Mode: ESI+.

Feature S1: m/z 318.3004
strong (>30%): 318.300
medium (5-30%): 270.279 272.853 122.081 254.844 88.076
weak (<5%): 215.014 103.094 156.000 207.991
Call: Tentative composition C18H40NO3+. Retention 348 s.
Peaks: m/z 88.076 C4H10NO+; m/z 122.081 C4H12NO3+; m/z 270.279 C17H36NO+; m/z 318.300 precursor

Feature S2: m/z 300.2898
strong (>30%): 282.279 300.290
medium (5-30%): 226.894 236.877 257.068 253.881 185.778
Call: A weak lead: SPB 18:1;O2, C18H37NO2, [M+H]+. Retention 355 s.
Peaks: m/z 282.279 C18H36NO+; m/z 300.290 precursor

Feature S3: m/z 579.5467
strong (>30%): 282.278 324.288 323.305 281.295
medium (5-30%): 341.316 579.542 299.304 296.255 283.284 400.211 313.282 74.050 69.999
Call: Likely formula C36H70N2O3 ([M+H]+, ion C36H71N2O3+). A better scan would help confirm this. Retention 583 s.
Possible structures for C36H70N2O3 [M+H]+ (probability): CCCCCCCCCCCCCCCC(=O)NCCN(C(C)=O)C(=O)CCCCCCCCCCCCCCC (in silico) (0.10); other (0.90)
Peaks: m/z 281.295 C18H37N2+; m/z 282.278 C18H36NO+; m/z 323.305 C20H39N2O+; m/z 341.316 C20H41N2O2+; m/z 579.542 precursor

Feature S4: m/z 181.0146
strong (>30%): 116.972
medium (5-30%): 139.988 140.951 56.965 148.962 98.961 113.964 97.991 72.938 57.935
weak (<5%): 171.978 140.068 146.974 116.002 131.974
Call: Reads as inorganic or metal-containing ion. Retention 732 s.

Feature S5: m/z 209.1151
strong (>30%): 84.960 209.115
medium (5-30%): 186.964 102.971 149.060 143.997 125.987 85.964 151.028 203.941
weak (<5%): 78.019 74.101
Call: Tentative composition C10H18NaO3+. This spectrum alone may not be enough to confirm it. Much of the strong signal is not assigned to this ion. Retention 172 s.

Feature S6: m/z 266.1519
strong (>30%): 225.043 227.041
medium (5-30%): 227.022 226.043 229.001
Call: Reads as siloxane background ion. Retention 282 s.

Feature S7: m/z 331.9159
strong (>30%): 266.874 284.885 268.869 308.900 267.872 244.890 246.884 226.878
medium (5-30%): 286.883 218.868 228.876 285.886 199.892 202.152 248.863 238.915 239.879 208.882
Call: Reads as inorganic or metal-containing ion. Retention 722 s.

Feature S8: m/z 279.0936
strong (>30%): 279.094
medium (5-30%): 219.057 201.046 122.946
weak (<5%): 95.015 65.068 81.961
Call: Tentative composition C18H16OP+. Retention 562 s.

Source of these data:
Acquired on: Q Exactive
Sample: material: Sigma chemical standard mixture; run type: standard; method: C18 reversed-phase UHPLC, Q Exactive, LC-MS/MS
Study: ONR - Primary - Standards
Repository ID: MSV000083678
